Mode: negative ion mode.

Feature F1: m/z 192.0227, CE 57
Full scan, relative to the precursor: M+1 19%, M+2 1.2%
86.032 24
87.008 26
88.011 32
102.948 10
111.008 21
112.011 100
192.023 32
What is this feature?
Tentative composition C6H7O7-. The selected precursor is its M+1 isotope peak. It comes off at 3.3 min.

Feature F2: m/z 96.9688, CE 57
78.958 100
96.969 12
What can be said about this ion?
Tentative composition CH2ClO3-. A better scan would help confirm this. It comes off at 3.3 min.
Peak assignments: 78.958: CClO2- loss of H2O; 96.969: CH2ClO3- precursor

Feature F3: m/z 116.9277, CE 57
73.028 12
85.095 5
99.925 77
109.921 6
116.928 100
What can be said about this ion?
Reads as inorganic or metal-containing ion. It comes off at 3.3 min.

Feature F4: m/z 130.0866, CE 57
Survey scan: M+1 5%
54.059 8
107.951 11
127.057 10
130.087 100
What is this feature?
Tentative composition C6H12NO2-. It comes off at 3.3 min.

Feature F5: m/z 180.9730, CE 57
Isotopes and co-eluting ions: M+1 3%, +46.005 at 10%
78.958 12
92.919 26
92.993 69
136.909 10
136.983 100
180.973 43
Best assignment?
[M-H+HCOONa]- of C2HF3O2, probably Trifluoroacetic acid, O=C(O)C(F)(F)F. Likely class: Carboxylic acids and derivatives. Another ion of the same compound would help confirm this. It comes off at 3.3 min.
Peak assignments: 136.983: C2HF3NaO2- loss of CO2; 180.973: C3HF3NaO4- precursor

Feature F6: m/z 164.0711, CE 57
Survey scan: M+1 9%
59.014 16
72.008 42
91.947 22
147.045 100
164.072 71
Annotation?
Ion C9H10NO2-, likely [M-H]- of C9H11NO2; structure open. A better scan would help confirm this. It comes off at 3.3 min.
Peak assignments: 59.014: C2H3O2-; 72.008: C2H2NO2- loss of C7H8; 147.045: C9H7O2- loss of NH3; 164.072: C9H10NO2- precursor
Candidates for C9H11NO2 [M-H]-, with the chance of each: Phenylalanine, NC(Cc1ccccc1)C(=O)O, p=0.37; not listed, p=0.63

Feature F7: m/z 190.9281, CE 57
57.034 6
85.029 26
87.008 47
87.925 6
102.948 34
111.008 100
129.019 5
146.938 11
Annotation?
Reads as inorganic or metal-containing ion. A better scan would help confirm this. The spectrum may be mixed. It comes off at 3.3 min.

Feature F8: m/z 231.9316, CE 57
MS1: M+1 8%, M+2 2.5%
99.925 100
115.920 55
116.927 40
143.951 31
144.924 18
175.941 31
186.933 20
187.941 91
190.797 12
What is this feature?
Reads as inorganic or metal-containing ion. It comes off at 3.3 min.

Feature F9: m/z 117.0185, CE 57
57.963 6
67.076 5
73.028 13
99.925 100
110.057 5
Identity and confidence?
Tentative composition C4H5O4-. The spectrum may be mixed. It comes off at 3.3 min.

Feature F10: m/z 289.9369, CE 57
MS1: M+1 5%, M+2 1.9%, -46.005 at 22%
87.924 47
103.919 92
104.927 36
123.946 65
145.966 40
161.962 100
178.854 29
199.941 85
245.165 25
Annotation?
Reads as inorganic or metal-containing ion. It comes off at 3.3 min.

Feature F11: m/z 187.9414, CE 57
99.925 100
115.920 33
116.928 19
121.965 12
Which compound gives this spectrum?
Reads as inorganic or metal-containing ion. It comes off at 3.3 min.

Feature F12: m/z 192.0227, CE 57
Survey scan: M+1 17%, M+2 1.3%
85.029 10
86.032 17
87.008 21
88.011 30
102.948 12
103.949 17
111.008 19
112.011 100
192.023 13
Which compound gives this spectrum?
The ion is C6H7O7-. The selected precursor is its M+1 isotope peak. It comes off at 3.3 min.

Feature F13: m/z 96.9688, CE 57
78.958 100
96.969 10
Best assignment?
Tentative composition CH2ClO3-. A better scan would help confirm this. It comes off at 3.3 min.
Peak assignments: 78.958: CClO2- loss of H2O; 96.969: CH2ClO3- precursor

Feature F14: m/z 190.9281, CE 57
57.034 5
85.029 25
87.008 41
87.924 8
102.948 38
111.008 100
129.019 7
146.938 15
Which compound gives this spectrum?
Reads as inorganic or metal-containing ion. A better scan would help confirm this. The spectrum may be mixed. It comes off at 3.4 min.

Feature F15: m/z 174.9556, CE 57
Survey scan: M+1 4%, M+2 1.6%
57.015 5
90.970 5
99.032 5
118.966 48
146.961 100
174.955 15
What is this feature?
Reads as calcium adduct ion (CaC3H3O6-). It comes off at 3.4 min.

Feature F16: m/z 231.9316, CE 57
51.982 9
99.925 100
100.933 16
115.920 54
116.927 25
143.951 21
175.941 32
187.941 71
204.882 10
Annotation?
Reads as inorganic or metal-containing ion. It comes off at 3.4 min.

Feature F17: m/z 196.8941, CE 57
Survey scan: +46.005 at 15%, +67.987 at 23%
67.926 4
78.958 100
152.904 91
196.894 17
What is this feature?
Reads as inorganic or metal-containing ion. A better scan would help confirm this. It comes off at 3.4 min.

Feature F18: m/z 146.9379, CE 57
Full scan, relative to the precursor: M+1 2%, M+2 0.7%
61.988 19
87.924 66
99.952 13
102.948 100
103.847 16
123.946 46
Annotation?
Reads as inorganic or metal-containing ion. It comes off at 3.4 min.

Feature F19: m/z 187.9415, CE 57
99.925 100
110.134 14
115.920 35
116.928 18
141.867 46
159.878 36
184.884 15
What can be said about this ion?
Reads as inorganic or metal-containing ion. It comes off at 3.4 min.

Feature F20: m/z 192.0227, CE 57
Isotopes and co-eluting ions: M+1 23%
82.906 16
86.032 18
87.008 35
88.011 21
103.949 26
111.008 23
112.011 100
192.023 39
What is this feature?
The ion is C6H7O7-. The selected precursor is its M+1 isotope peak. It comes off at 3.4 min.

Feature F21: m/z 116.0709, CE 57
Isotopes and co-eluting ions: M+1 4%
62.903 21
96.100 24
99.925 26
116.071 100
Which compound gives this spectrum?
Tentative composition C5H10NO2-. It comes off at 3.4 min.

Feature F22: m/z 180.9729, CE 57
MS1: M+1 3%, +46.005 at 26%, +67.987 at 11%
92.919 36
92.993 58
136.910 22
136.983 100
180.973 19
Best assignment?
Reads as inorganic or metal-containing ion. It comes off at 3.5 min.

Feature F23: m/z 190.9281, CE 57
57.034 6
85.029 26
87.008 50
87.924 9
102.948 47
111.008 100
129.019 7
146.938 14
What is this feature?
Reads as inorganic or metal-containing ion. A better scan would help confirm this. The spectrum may be mixed. It comes off at 3.5 min.

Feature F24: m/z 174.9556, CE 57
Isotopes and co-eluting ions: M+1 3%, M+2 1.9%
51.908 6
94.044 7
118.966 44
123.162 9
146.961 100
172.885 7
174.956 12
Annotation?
Reads as calcium adduct ion (CaC3H3O6-). A better scan would help confirm this. It comes off at 3.5 min.

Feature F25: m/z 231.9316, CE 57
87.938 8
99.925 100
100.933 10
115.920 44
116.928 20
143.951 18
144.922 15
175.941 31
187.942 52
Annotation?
Reads as inorganic or metal-containing ion. It comes off at 3.5 min.

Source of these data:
MS platform: Thermo Q Exactive HF hybrid Orbitrap
Study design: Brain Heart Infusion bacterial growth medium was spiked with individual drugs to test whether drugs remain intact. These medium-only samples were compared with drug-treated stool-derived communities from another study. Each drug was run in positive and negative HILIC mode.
Dose: 20 µM
Material: bacterial growth medium
Treatment: Buflomedilhydrochloride
Medium: Brain Heart Infusion
Run type: medium control
Dataset: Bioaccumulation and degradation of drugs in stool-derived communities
